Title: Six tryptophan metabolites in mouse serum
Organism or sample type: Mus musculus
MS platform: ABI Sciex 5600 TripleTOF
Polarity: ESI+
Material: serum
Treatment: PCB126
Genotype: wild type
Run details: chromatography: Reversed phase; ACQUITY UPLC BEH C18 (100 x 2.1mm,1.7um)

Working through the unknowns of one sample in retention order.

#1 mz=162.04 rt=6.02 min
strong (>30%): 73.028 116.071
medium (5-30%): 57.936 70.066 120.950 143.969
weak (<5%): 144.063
Not annotated.

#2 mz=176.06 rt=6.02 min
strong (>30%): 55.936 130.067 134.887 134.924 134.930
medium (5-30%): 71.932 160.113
Likely inorganic or metal-containing ion. A better scan would help confirm this. Confidence 0.78.

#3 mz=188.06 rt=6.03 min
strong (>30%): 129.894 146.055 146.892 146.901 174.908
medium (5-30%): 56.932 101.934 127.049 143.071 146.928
Likely inorganic or metal-containing ion. Confidence 0.80.

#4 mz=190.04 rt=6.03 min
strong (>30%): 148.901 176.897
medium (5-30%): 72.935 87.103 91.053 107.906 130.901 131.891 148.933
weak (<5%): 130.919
Likely inorganic or metal-containing ion. Confidence 0.80.

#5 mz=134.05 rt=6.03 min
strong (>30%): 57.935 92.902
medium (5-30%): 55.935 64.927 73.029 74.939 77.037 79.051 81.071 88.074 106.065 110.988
Likely inorganic or metal-containing ion. A better scan would help confirm this. Confidence 0.78.

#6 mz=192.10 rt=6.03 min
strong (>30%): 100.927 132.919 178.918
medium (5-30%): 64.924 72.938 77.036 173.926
Likely inorganic or metal-containing ion. A better scan would help confirm this. Confidence 0.78. The spectrum may be mixed.

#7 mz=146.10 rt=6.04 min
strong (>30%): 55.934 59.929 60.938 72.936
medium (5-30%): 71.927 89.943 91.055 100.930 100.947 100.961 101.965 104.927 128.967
Likely inorganic or metal-containing ion. Confidence 0.80.

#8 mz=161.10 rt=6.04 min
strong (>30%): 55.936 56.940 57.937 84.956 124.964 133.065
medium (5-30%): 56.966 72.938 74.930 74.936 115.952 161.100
Likely inorganic or metal-containing ion. A better scan would help confirm this. Confidence 0.78.

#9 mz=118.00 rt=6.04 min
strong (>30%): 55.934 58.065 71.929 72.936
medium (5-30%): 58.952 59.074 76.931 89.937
Likely inorganic or metal-containing ion. Confidence 0.80.

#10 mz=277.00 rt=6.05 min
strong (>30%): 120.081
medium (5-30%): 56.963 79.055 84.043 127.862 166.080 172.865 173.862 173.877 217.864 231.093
Likely inorganic or metal-containing ion. A better scan would help confirm this. Confidence 0.78.

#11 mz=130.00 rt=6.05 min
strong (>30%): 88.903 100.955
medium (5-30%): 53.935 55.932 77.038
Likely inorganic or metal-containing ion. A better scan would help confirm this. Confidence 0.78.

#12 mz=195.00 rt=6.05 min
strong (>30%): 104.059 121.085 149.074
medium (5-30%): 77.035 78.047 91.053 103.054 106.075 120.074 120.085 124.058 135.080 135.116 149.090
No confident match or formula.

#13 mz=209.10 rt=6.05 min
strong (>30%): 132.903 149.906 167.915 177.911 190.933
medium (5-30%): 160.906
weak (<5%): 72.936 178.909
Likely inorganic or metal-containing ion. Confidence 0.80.

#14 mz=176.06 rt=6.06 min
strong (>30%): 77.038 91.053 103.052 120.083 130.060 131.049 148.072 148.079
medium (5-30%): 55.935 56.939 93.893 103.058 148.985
Likely inorganic or metal-containing ion. A better scan would help confirm this. Confidence 0.78.

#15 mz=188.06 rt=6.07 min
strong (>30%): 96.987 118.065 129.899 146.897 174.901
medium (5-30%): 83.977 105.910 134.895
Likely inorganic or metal-containing ion. Confidence 0.80.

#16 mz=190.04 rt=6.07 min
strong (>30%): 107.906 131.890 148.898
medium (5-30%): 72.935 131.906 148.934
Likely inorganic or metal-containing ion. Confidence 0.80.

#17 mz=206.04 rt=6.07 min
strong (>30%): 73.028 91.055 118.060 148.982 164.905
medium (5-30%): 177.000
Likely siloxane background ion. A better scan would help confirm this. Confidence 0.93.

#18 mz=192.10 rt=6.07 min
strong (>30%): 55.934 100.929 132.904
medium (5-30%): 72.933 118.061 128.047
Likely inorganic or metal-containing ion. Confidence 0.80.

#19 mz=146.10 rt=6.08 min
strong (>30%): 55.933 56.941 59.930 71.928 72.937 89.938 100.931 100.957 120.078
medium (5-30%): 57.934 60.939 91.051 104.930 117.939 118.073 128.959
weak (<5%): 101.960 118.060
Likely inorganic or metal-containing ion. Confidence 0.80.

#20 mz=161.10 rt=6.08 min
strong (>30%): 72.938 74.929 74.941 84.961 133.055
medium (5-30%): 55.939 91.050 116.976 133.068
Likely inorganic or metal-containing ion. A better scan would help confirm this. Confidence 0.78.

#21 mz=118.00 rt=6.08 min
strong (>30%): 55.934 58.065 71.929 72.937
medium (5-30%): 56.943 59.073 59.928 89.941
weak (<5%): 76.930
Likely inorganic or metal-containing ion. Confidence 0.80.

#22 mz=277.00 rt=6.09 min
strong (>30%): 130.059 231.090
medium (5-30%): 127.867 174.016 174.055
Likely inorganic or metal-containing ion. A better scan would help confirm this. Confidence 0.78.
